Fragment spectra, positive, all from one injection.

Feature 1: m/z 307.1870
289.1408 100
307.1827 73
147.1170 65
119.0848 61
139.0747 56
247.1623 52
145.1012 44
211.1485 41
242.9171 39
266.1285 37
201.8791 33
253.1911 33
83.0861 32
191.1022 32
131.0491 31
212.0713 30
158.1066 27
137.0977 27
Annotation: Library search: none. No formula scored well. Small ions: 83.0861 C6H11+.

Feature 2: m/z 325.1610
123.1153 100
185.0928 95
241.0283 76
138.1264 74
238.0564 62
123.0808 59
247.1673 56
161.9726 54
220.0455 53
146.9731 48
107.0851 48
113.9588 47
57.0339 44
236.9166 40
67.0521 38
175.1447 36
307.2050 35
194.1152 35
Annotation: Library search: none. No formula scored well. Small ions: 123.0808 C8H11O+, 107.0851 C8H11+, 57.0339 C3H5O+.

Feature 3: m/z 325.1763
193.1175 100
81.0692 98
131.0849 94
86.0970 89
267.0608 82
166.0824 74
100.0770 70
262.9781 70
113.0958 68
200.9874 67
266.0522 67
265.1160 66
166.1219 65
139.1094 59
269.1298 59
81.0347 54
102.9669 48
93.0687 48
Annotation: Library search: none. Candidate ion formulas, none certain: C16H25N2O5+ 0.16. Small ions: 131.0849 C10H11+, 86.0970 C5H12N+.

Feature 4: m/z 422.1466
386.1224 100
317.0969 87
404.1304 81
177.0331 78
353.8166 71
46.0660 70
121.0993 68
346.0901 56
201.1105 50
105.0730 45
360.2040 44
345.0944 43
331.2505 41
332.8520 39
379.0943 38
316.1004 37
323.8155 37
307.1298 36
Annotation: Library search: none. No formula scored well. Small ions: 46.0660 C2H8N+.

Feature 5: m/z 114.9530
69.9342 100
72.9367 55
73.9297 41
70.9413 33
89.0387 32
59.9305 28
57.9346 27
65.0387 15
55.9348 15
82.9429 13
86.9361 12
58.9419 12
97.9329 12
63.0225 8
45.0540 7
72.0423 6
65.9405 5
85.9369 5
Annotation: Reads as inorganic or metal-containing ion.

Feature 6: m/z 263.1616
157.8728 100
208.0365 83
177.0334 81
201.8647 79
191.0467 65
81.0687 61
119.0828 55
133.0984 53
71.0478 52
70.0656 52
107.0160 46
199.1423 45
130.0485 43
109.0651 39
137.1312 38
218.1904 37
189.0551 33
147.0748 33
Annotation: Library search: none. No formula scored well. Small ions: 70.0656 C4H8N+.

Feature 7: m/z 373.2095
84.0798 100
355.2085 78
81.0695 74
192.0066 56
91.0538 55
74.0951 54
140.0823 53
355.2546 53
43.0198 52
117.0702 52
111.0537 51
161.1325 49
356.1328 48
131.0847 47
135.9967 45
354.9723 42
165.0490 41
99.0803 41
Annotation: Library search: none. No formula scored well. Small ions: 161.1325 C12H17+, 117.0702 C9H9+, 91.0538 C7H7+, 84.0798 C5H10N+, 81.0695 C6H9+.

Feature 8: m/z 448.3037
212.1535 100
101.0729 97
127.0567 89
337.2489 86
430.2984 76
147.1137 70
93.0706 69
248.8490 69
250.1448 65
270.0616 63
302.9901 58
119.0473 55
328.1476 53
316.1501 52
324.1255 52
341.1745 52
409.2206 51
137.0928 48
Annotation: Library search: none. No formula scored well. Small ions: 93.0706 C7H9+.

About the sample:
Organism or sample type: Homo sapiens
MS platform: 6545 Q-TOF LC/MS
Title: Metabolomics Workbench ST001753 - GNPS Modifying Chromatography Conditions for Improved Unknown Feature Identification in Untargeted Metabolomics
